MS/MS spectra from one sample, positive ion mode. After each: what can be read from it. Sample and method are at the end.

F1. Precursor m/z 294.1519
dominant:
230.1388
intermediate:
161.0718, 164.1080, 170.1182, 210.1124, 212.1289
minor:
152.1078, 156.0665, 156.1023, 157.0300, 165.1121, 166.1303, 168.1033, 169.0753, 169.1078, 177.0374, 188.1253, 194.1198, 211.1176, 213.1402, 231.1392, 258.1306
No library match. No confident formula. Low-mass fragments fit 170.1182 C9H16NO2+, 164.1080 C10H14NO+. Retention 22 s.

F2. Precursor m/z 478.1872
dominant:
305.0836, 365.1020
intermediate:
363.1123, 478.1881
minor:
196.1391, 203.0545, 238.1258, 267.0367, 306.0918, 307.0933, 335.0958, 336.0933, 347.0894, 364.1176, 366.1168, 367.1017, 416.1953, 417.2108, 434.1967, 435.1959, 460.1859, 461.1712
C18H33NNaO12+; most likely C18H33NO12 as [M+Na]+. No structure assigned. This scan alone may not settle the call. Retention 21 s.
Assigned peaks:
  203.0545: C8H11O6+
  305.0836: C10H18NaO9+
  434.1967: C17H33NNaO10+ (CO2 lost)
  478.1881: C18H33NNaO12+ precursor

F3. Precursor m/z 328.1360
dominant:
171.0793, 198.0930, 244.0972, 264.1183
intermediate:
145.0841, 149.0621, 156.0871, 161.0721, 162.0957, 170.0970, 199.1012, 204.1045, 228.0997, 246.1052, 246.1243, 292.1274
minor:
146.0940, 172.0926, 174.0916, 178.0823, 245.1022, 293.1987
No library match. No confident formula. Neutral losses: CH2O2 + H2O to 264.1183. Low-mass fragments fit 170.0970 C12H12N+. Retention 24 s.

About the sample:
Organism: Pseudomonas psychrophila
Medium: 10% cheese curd agar
Method: Bruker compact qTOF, 90% methanol
Strain: JB418
Extract: acetonitrile
Dataset: 20200311 Pseudomonas psychrophila sp JB418 MS2
MassIVE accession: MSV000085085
